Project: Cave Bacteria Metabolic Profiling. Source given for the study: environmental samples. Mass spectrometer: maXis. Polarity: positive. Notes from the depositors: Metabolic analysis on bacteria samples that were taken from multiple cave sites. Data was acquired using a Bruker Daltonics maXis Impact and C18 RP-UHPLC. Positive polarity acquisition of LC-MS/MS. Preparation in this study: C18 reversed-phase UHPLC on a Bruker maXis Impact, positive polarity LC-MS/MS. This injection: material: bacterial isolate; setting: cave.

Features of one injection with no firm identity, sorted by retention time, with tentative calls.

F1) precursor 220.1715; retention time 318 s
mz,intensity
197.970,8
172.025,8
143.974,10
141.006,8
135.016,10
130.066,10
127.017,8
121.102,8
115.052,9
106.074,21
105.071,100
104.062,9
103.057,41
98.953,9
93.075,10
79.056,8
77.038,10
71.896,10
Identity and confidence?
Best ion formula, uncertain: C14H22NO+.
Fragment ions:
  m/z 77.038 C6H5+ (loss of C8H17NO)
  m/z 79.056 C6H7+ (loss of C8H15NO)
  m/z 105.071 C8H9+ (loss of C6H13NO)
  m/z 121.102 C9H13+ (loss of C5H9NO)

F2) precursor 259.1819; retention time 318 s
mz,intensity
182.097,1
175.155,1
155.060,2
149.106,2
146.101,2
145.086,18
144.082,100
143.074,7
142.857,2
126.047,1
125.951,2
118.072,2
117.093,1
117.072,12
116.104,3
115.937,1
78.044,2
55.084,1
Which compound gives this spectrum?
Ion C16H23N2O+, likely [M+H]+ of C16H22N2O; structure open. This scan alone may not settle the call.
Chance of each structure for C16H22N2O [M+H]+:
  tryptamine-C6:0, CCCCCC(=O)NCCc1c[nH]c2ccccc12 (0.17)
  something else (0.83)
Fragment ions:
  m/z 117.072 C9H9+ (loss of C7H14N2O)
  m/z 144.082 C10H10N+ (loss of C6H13NO)

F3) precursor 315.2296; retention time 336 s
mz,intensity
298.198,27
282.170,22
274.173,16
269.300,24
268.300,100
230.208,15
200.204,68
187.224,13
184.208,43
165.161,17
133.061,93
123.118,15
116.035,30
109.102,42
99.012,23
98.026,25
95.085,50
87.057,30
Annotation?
Best ion formula, uncertain: C16H31N2O4+. Some main peaks are unassigned, so the spectrum may be mixed.

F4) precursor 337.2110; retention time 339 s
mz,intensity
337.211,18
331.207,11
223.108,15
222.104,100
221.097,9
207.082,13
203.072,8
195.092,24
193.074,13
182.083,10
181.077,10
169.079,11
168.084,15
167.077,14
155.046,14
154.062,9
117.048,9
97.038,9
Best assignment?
Tentatively Asn-C12:0, CCCCCCCCCCCC(=O)NC(CC(N)=O)C(=O)O or a related isomer (C16H30N2O4, [M+Na]+). Another ion of the same compound would help confirm this.
Fragment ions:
  m/z 182.083 C9H12NO3+ (loss of C7H18NNaO)
  m/z 337.211 C16H30N2NaO4+ (precursor)

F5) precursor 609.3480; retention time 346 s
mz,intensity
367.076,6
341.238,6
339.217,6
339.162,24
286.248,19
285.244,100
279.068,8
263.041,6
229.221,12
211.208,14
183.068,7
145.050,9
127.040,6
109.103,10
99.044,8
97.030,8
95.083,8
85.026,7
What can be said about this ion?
Best ion formula, uncertain: C29H53O13+.
Fragment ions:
  m/z 97.030 C5H5O2+
  m/z 99.044 C5H7O2+
  m/z 127.040 C6H7O3+
  m/z 145.050 C6H9O4+
  m/z 183.068 C9H11O4+
  m/z 211.208 C14H27O+
  m/z 263.041 C9H11O9+
  m/z 285.244 C17H33O3+
  m/z 339.162 C14H27O9+
  m/z 339.217 C19H31O5+

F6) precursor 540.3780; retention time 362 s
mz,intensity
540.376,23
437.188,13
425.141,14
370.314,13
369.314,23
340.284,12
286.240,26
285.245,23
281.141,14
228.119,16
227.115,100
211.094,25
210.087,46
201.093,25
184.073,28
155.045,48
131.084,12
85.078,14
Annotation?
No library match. Formula: undetermined. Fragments with one fitting formula: 85.078 C4H9N2+.

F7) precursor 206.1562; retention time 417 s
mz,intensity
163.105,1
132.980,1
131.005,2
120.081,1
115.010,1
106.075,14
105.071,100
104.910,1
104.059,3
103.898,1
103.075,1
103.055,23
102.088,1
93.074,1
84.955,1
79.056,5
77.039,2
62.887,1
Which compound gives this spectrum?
Best ion formula, uncertain: C13H20NO+. This scan alone may not settle the call.
Fragment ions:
  m/z 103.055 C8H7+ (loss of C5H13NO)
  m/z 105.071 C8H9+ (loss of C5H11NO)

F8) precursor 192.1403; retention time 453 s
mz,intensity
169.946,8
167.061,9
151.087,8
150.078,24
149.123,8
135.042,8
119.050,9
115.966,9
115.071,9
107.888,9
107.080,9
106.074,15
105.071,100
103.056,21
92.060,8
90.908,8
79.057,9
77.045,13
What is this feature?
The ion is C12H18NO+. This scan alone may not settle the call.
Fragment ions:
  m/z 103.056 C8H7+ (loss of C4H11NO)
  m/z 105.071 C8H9+ (loss of C4H9NO)
  m/z 119.050 C8H7O+ (loss of C4H11N)

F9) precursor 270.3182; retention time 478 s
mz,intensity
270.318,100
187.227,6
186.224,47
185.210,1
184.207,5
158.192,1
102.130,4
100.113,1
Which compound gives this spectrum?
The ion is C18H40N+. This scan alone may not settle the call.
Fragment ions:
  m/z 102.130 C6H16N+ (loss of C12H24)
  m/z 184.207 C12H26N+ (loss of C6H14)
  m/z 186.224 C12H28N+ (loss of C6H12)
  m/z 270.318 C18H40N+ (precursor)

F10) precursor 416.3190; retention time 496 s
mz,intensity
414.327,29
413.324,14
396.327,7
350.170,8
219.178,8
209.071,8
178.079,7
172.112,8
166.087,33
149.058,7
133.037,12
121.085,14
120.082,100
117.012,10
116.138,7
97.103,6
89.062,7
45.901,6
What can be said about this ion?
Ion C26H42NO3+, likely [M+H]+ of C26H41NO3; structure open. Class: Carboxylic acids and derivatives.
Fragment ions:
  m/z 120.082 C8H10N+
  m/z 149.058 C9H9O2+
  m/z 166.087 C9H12NO2+
  m/z 172.112 C12H14N+

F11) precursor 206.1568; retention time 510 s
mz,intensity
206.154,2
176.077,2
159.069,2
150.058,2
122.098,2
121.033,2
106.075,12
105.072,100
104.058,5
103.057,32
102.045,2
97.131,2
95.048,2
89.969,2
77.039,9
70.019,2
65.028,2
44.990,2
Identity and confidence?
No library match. Ranked ion formulas (unconfirmed): C10H24NOS+ (score 0.26, explains 48%).

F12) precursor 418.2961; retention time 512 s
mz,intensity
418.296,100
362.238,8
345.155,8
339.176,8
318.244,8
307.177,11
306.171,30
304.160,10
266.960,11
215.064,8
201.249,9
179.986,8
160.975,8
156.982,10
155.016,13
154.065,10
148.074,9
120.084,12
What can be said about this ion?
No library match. Ranked ion formulas (unconfirmed): C22H44NO4S+ (score 0.18, explains 62%).

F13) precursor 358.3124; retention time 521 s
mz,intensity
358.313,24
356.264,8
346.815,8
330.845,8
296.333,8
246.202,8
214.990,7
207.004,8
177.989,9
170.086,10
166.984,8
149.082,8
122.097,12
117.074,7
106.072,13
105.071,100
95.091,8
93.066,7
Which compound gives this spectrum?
Ion C24H40NO+, likely [M+H]+ of C24H39NO; structure open. Class: Fatty Acyls.
Fragment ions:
  m/z 105.071 C8H9+
  m/z 122.097 C8H12N+
  m/z 358.313 C24H40NO+ (precursor)

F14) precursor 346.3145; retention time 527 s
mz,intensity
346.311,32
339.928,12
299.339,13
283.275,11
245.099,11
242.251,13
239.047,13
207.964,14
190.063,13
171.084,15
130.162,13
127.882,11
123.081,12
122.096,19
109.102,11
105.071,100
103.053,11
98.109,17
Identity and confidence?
Best ion formula, uncertain: C23H40NO+. This scan alone may not settle the call.

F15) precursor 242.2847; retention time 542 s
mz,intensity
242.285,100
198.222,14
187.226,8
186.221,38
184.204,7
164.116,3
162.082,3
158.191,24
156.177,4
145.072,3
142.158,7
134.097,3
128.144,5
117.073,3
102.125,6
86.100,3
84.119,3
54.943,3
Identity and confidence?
The ion is C16H36N+. This scan alone may not settle the call.
Chance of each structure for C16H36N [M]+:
  dibutyl-ethyl-hexylazanium, CCCCCC[N+](CC)(CCCC)CCCC (0.16)
  something else (0.84)
Fragment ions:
  m/z 128.144 C8H18N+ (loss of C8H18)
  m/z 142.158 C9H20N+ (loss of C7H16)
  m/z 158.191 C10H24N+ (loss of C6H12)
  m/z 184.204 C12H26N+ (loss of C4H10)
  m/z 186.221 C12H28N+ (loss of C4H8)
  m/z 198.222 C13H28N+ (loss of C3H8)
  m/z 242.285 C16H36N+ (precursor)

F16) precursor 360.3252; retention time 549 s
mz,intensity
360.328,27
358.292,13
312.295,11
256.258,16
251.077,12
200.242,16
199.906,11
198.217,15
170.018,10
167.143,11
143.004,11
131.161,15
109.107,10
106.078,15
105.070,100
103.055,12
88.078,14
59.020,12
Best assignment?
The ion is C24H42NO+. This scan alone may not settle the call.

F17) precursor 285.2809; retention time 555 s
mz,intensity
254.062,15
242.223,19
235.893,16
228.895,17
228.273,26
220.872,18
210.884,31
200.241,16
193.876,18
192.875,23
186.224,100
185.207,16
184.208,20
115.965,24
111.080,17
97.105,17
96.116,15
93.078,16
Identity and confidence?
Best ion formula, uncertain: C18H37O2+. This scan alone may not settle the call. Some main peaks are unassigned, so the spectrum may be mixed.

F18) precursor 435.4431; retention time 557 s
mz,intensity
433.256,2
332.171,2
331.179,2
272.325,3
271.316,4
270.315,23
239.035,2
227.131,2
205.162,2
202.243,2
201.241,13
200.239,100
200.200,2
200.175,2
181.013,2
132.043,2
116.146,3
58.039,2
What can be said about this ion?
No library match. Ranked ion formulas (unconfirmed): C27H55N4+ (score 0.12, explains 50%).

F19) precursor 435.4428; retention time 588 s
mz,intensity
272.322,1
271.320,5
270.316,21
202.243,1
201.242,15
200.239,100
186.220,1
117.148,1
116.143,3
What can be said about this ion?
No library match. Ranked ion formulas (unconfirmed): C27H55N4+ (score 0.19, explains 65%).

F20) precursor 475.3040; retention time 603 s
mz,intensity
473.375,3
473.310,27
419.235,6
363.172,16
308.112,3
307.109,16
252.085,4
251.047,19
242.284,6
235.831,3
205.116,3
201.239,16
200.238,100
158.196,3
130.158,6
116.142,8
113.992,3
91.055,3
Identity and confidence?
Best ion formula, uncertain: C27H43N2O3S+.
Fragment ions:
  m/z 116.142 C7H18N+
  m/z 130.158 C8H20N+
  m/z 200.238 C13H30N+
  m/z 242.284 C16H36N+
  m/z 307.109 C15H19N2O3S+ (loss of C12H24)
  m/z 363.172 C19H27N2O3S+ (loss of C8H16)
  m/z 419.235 C23H35N2O3S+ (loss of C4H8)

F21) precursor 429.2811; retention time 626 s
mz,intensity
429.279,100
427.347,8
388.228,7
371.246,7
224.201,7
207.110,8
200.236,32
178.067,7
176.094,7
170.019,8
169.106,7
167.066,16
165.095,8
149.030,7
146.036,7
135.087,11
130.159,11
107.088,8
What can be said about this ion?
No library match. Formula: undetermined. Fragments with one fitting formula: 130.159 C8H20N+, 107.088 C8H11+.

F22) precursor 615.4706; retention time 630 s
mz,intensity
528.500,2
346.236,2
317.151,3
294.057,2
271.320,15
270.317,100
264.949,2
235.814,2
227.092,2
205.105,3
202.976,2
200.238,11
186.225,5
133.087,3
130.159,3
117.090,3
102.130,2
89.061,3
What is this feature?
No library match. Ranked ion formulas (unconfirmed): C37H63N2O5+ (score 0.12, explains 66%).

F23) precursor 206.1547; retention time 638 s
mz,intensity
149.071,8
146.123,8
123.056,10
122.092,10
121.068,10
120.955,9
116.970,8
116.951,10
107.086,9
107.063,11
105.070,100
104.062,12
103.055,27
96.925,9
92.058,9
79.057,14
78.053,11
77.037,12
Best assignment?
Best ion formula, uncertain: C13H20NO+.
Fragment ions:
  m/z 77.037 C6H5+ (loss of C7H15NO)
  m/z 103.055 C8H7+ (loss of C5H13NO)
  m/z 105.070 C8H9+ (loss of C5H11NO)
  m/z 107.086 C8H11+ (loss of C5H9NO)

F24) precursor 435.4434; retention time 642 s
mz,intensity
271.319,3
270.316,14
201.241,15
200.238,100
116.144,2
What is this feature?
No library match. Ranked ion formulas (unconfirmed): C27H55N4+ (score 0.10, explains 73%).

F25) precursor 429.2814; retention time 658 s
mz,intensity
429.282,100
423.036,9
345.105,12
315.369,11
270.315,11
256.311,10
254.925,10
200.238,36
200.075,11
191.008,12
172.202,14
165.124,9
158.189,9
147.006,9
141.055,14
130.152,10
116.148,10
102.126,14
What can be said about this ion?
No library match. Formula: undetermined. Fragments with one fitting formula: 158.189 C10H24N+, 102.126 C6H16N+.
